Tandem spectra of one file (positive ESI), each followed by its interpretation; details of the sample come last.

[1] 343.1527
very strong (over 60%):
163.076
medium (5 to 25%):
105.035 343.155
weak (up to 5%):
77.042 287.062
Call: Best ion formula, uncertain: C20H23O5+. Another ion of the same compound would help confirm this. Confidence 0.87. It comes off at 0.9 min.

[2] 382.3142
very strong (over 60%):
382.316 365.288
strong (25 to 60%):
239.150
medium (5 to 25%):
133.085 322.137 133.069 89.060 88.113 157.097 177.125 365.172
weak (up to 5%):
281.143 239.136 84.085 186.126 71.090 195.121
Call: Precursor loses NH3 to 365.288. Best ion formula, uncertain: C19H44NO6+. A better scan would help confirm this. It comes off at 0.9 min.

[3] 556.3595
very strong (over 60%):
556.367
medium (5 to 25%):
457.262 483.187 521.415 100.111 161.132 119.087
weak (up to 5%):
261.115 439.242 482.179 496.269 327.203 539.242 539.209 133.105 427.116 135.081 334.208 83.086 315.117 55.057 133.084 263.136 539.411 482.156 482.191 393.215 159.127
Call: Low-mass fragments fit 161.132 C12H17+, 135.081 C9H11O+, 83.086 C6H11+. No confident formula. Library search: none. It comes off at 0.9 min.

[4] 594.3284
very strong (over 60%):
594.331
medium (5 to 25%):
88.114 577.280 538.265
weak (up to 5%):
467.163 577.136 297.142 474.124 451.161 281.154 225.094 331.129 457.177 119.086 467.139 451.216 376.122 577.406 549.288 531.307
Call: Precursor loses C4H8 to 538.265. Low-mass fragments fit 119.086 C9H11+. No confident formula. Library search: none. It comes off at 0.9 min.

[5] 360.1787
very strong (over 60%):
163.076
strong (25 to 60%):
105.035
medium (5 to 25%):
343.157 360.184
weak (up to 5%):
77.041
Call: Tentatively Di(propylene glycol) dibenzoate, CC(COCC(C)OC(=O)c1ccccc1)OC(=O)c1ccccc1 or a related isomer (C20H22O5, [M+NH4]+). Confidence 0.58. It comes off at 1.0 min.
Candidates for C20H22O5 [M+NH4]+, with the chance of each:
Di(propylene glycol) dibenzoate, CC(COCC(C)OC(=O)c1ccccc1)OC(=O)c1ccccc1: 0.40
3-(3-benzoyloxypropoxy)propyl benzoate, O=C(OCCCOCCCOC(=O)c1ccccc1)c1ccccc1: 0.08
2-(2-benzoyloxypropoxy)propyl benzoate, CC(COC(=O)c1ccccc1)OCC(C)OC(=O)c1ccccc1: 0.04
2-(1-benzoyloxypropan-2-yloxy)propyl benzoate, CC(COC(=O)c1ccccc1)OC(C)COC(=O)c1ccccc1: 0.03
none of these: 0.45

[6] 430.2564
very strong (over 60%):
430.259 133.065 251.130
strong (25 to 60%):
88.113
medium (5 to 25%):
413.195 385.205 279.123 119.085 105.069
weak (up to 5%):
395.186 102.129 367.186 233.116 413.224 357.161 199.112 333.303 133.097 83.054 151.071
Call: Low-mass fragments fit 119.085 C9H11+, 105.069 C8H9+, 88.113 C5H14N+. Tentative formulas, best first: C25H36NO5+ (59% of fragment height). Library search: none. It comes off at 1.0 min.

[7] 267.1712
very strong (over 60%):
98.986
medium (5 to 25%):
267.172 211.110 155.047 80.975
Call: Precursor loses C4H8 to 211.110. Composition C12H28O4P+; not identified further. Possibly formed in the source. It comes off at 1.0 min.

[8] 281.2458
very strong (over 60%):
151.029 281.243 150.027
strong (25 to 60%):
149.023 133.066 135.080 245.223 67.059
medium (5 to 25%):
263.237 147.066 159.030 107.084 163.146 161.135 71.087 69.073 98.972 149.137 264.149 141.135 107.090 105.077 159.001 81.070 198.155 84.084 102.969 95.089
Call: Precursor loses H2O to 263.237. Low-mass fragments fit 81.070 C6H9+. No confident formula. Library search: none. It comes off at 1.0 min.

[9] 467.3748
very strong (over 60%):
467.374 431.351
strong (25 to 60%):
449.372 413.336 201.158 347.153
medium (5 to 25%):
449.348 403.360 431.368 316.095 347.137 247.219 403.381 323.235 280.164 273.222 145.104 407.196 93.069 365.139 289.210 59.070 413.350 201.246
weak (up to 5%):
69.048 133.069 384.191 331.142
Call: Precursor loses CH2O2 + H2O to 403.360. Best ion formula, uncertain: C28H51O5+. A better scan would help confirm this. It comes off at 1.0 min.

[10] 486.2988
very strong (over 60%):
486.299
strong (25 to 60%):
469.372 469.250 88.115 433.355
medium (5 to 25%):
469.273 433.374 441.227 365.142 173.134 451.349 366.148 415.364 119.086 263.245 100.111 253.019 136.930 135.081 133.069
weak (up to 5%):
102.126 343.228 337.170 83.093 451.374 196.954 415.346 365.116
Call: Precursor loses NH3 to 469.273. Low-mass fragments fit 173.134 C13H17+, 119.086 C9H11+. No confident formula. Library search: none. It comes off at 1.0 min.

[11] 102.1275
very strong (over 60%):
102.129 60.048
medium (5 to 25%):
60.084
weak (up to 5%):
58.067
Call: Best ion formula, uncertain: C6H16N+. It comes off at 1.0 min.

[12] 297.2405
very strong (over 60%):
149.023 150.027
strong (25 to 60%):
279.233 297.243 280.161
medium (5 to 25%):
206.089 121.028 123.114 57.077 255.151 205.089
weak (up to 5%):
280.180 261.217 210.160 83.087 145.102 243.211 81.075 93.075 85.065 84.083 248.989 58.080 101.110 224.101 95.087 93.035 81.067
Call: Best ion formula, uncertain: C18H33O3+. A better scan would help confirm this. It comes off at 1.0 min.

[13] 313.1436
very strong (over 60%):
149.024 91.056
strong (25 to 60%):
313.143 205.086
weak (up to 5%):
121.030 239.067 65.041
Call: [M+H]+ of C19H20O4; probably Benzyl butyl phthalate, CCCCOC(=O)c1ccccc1C(=O)OCc1ccccc1 or a near isomer. Class: Benzene and substituted derivatives. Confidence 0.81. It comes off at 1.1 min.
Candidates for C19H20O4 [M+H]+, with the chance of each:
Benzyl butyl phthalate, CCCCOC(=O)c1ccccc1C(=O)OCc1ccccc1: 0.45
none of these: 0.55

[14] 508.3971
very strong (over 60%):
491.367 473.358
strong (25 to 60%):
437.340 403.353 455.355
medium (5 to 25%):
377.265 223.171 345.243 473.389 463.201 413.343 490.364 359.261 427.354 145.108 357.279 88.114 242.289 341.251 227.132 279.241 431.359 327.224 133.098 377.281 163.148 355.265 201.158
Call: Composition C30H54NO5+; not identified further. A better scan would help confirm this. It comes off at 1.1 min.

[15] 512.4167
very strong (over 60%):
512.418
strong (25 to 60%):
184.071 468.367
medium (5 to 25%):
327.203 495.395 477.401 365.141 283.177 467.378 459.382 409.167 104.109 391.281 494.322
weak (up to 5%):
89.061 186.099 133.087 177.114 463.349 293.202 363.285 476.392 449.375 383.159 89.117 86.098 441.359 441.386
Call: Low-mass fragments fit 133.087 C6H13O3+, 89.061 C4H9O2+. Possible markers: 89.061 (polyethylene glycol unit). No confident formula. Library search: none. It comes off at 1.1 min.

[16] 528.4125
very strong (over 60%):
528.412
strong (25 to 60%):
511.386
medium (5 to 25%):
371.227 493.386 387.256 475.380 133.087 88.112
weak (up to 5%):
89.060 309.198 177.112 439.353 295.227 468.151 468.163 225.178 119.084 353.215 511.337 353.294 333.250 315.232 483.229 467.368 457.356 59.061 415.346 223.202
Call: Precursor loses NH3 to 511.386. Tentatively CCCCCCCCCCOCCOCCOCCOCCOCCOCCOCCOCCO or a related isomer (C26H54O9, [M+NH4]+). Confidence 0.54. It comes off at 1.1 min.
Candidates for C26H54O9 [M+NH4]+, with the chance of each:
CCCCCCCCCCOCCOCCOCCOCCOCCOCCOCCOCCO: 0.54
CC(C)CCCCCCCOCCOCCOCCOCCOCCOCCOCCOCCO: 0.03
none of these: 0.43

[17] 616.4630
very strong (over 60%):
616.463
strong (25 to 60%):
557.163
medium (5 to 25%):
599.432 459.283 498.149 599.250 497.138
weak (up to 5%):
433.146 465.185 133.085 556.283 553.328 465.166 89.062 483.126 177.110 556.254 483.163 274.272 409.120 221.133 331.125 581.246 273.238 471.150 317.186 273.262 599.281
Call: Composition C30H66NO11+; not identified further. A better scan would help confirm this. It comes off at 1.1 min.

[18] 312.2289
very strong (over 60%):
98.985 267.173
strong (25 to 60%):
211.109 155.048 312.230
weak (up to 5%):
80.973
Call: Precursor loses C2H7N to 267.173. Likely formula C14H31O4P ([M+NH4]+, ion C14H35NO4P+). Class: Organic phosphoric acids and derivatives. Confidence 0.71. It comes off at 1.1 min.
Candidates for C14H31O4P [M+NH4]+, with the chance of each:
dibutyl hexyl phosphate, CCCCCCOP(=O)(OCCCC)OCCCC: 0.11
butyl ethyl octyl phosphate, CCCCCCCCOP(=O)(OCC)OCCCC: 0.04
none of these: 0.85

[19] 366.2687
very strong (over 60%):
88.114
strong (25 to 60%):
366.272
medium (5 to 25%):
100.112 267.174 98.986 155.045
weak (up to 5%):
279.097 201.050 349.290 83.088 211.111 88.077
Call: Low-mass fragments fit 155.045 C6H7N2O3+, 100.112 C6H14N+. No confident formula. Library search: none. It comes off at 1.1 min.

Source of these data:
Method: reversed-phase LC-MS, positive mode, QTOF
Run type: pooled QC
Study: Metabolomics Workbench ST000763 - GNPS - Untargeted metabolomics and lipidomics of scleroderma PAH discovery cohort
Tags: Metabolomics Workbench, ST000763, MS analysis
